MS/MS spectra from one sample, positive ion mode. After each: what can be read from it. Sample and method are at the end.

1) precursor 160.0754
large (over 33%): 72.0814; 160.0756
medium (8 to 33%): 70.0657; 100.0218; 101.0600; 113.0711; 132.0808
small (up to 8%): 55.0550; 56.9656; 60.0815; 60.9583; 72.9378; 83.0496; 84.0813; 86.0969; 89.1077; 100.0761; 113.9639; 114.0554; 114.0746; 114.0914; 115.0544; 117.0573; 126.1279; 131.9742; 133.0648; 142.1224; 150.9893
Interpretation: Likely formula C10H9NO ([M+H]+, ion C10H10NO+). It comes off at 0.4 min.

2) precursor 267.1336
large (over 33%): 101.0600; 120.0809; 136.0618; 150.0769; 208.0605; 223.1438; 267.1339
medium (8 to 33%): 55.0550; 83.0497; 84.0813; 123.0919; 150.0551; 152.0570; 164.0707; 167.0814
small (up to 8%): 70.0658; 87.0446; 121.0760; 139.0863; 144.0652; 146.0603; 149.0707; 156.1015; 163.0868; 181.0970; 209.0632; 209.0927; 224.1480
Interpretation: Tentative composition C13H19N2O4+. This scan alone may not settle the call. It comes off at 0.4 min.
Peaks:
267.1339 C13H19N2O4+ precursor
223.1438 C12H19N2O2+ loss of CO2
209.0927 C10H13N2O3+ loss of C3H6O
208.0605 C10H10NO4+ loss of C3H9N
181.0970 C9H13N2O2+ loss of C4H6O2
167.0814 C8H11N2O2+ loss of C5H8O2
164.0707 C9H10NO2+ loss of C4H9NO2
163.0868 C9H11N2O+ loss of C4H8O3
156.1015 C8H14NO2+ loss of C5H5NO2
150.0769 C5H12NO4+ loss of C8H7N
150.0551 C8H8NO2+ loss of C5H11NO2
149.0707 C8H9N2O+ loss of C5H10O3
146.0603 C9H8NO+ loss of C4H11NO3
144.0652 C6H10NO3+ loss of C7H9NO
139.0863 C7H11N2O+ loss of C6H8O3
123.0919 C7H11N2+ loss of C6H8O4
121.0760 C7H9N2+ loss of C6H10O4
120.0809 C8H10N+ loss of C5H9NO4
101.0600 C5H9O2+ loss of C8H10N2O2
87.0446 C4H7O2+ loss of C9H12N2O2
84.0813 C5H10N+ loss of C8H9NO4
83.0497 C5H7O+ loss of C8H12N2O3
70.0658 C4H8N+ loss of C9H11NO4
55.0550 C4H7+

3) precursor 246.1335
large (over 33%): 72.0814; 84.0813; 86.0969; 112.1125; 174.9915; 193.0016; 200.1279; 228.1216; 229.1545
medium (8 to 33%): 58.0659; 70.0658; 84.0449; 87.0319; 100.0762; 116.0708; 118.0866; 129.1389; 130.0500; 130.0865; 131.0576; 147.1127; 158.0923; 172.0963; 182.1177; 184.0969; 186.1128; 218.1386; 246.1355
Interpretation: Likely formula C11H19NO5 ([M+H]+, ion C11H20NO5+). Class: Carboxylic acids and derivatives. It comes off at 0.5 min.
Peaks:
246.1355 C11H20NO5+ precursor
218.1386 C10H20NO4+ loss of CO
200.1279 C10H18NO3+ loss of CH2O2
186.1128 C9H16NO3+ loss of C2H4O2
184.0969 C9H14NO3+ loss of C2H6O2
182.1177 C10H16NO2+ loss of CH2O2 + H2O
172.0963 C8H14NO3+ loss of C3H6O2
130.0865 C6H12NO2+ loss of C5H8O3
130.0500 C5H8NO3+ loss of C6H12O2
118.0866 C5H12NO2+ loss of C6H8O3
116.0708 C5H10NO2+ loss of C6H10O3
112.1125 C7H14N+ loss of C4H6O5
100.0762 C5H10NO+ loss of C6H10O4
86.0969 C5H12N+ loss of C6H8O5
84.0813 C5H10N+ loss of C6H10O5
84.0449 C4H6NO+ loss of C7H14O4
72.0814 C4H10N+ loss of C7H10O5
70.0658 C4H8N+ loss of C7H12O5
58.0659 C3H8N+ loss of C8H12O5

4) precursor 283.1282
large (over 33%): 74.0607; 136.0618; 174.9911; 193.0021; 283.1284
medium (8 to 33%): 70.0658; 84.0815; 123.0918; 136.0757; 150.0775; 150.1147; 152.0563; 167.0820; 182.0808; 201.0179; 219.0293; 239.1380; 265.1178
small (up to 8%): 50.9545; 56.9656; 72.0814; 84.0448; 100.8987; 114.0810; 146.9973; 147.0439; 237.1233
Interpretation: The ion is C13H19N2O5+. This scan alone may not settle the call. It comes off at 0.5 min.

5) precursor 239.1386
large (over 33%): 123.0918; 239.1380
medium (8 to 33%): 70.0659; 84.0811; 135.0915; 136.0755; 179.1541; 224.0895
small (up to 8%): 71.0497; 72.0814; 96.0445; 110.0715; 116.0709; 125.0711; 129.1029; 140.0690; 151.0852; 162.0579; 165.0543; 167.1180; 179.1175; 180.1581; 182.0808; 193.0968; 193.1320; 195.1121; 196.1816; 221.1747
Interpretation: Likely formula C12H18N2O3 ([M+H]+, ion C12H19N2O3+). It comes off at 0.5 min.
Structure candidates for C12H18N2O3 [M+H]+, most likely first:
0.37 NCCCNC(Cc1ccc(O)cc1)C(=O)O
0.63 not listed
Peaks:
239.1380 C12H19N2O3+ precursor
195.1121 C10H15N2O2+ loss of C2H4O
193.0968 C10H13N2O2+ loss of C2H6O
182.0808 C9H12NO3+ loss of C3H7N
179.1175 C10H15N2O+ loss of C2H4O2
167.1180 C9H15N2O+ loss of C3H4O2
165.0543 C9H9O3+ loss of C3H10N2
136.0755 C8H10NO+ loss of C4H9NO2
135.0915 C8H11N2+ loss of C4H8O3
129.1029 C6H13N2O+ loss of C6H6O2
125.0711 C6H9N2O+ loss of C6H10O2
123.0918 C7H11N2+ loss of C5H8O3
116.0709 C5H10NO2+ loss of C7H9NO
96.0445 C5H6NO+ loss of C7H13NO2
84.0811 C5H10N+ loss of C7H9NO3
72.0814 C4H10N+ loss of C8H9NO3
71.0497 C4H7O+ loss of C8H12N2O2
70.0659 C4H8N+ loss of C8H11NO3

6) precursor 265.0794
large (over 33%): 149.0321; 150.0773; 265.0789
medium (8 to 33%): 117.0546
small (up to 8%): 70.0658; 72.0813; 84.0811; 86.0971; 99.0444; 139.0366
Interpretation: Likely Thymidine, Cc1cn(C2CC(O)C(CO)O2)c(=O)[nH]c1=O (C10H14N2O5, [M+Na]+). It comes off at 0.5 min.
Structure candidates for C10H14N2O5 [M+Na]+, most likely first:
0.70 Thymidine, Cc1cn(C2CC(O)C(CO)O2)c(=O)[nH]c1=O
0.04 CC=C1C(=O)NC(=O)N1C1CC(O)C(CO)O1
0.04 CC(=O)C1=NC(=O)N(C2CC(O)C(CO)O2)C1
0.22 not listed
Peaks:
265.0789 C10H14N2NaO5+ precursor
149.0321 C5H6N2NaO2+ loss of C5H8O3
117.0546 C5H9O3+ (*C1CC(O)C(CO)O1)

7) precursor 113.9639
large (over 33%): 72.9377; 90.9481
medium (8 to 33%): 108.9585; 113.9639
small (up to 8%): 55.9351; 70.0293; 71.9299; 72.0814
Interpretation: Probably not a sample metabolite as such: iron adduct ion, FeC2H4NO+. It comes off at 0.5 min.

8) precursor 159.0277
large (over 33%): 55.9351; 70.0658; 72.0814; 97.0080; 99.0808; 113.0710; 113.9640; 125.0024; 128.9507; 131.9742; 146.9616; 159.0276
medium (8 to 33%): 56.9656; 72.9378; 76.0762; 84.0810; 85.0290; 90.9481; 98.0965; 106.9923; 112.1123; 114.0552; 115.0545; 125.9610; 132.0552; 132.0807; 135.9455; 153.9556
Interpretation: Likely inorganic or metal-containing ion. It comes off at 0.5 min.

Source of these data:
Sample origin: Rattus norvegicus
Instrument: Q Exactive
Preparation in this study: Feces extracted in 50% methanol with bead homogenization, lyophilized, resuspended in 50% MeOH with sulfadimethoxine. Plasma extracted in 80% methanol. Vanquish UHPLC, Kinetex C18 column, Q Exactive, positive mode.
This injection: latitude and longitude as deposited: 42.06 N, 87.67 W; time: time point 3; strain: Sprague Dawley; material: feces; extract: methanol-water methanol-water (1:1); method: C18 reverse phase, positive mode, Q Exactive; sleep: ad libitum; treatment: control diet
Dataset: ONR Primary - Stool and Plasma
Tags: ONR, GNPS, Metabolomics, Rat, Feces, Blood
